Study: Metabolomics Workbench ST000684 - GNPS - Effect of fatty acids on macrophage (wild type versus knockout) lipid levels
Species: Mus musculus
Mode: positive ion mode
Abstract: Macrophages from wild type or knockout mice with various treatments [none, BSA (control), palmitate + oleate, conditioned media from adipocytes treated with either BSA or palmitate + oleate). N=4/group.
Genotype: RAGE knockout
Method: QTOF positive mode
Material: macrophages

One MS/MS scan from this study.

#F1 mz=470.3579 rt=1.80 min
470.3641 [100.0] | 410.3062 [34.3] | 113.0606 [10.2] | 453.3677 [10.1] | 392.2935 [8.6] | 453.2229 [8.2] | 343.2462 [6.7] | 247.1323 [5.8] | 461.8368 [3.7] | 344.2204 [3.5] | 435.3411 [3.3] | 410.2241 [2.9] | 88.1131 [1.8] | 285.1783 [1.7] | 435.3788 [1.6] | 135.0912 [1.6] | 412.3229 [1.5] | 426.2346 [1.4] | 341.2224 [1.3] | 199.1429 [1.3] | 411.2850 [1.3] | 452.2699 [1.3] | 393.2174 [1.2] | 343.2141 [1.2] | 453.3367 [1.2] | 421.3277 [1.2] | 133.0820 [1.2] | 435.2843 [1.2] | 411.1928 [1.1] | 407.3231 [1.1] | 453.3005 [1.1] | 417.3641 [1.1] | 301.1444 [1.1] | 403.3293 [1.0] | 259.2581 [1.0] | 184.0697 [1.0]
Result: Fragments with one fitting formula: 113.0606 C6H9O2+, 88.1131 C5H14N+.
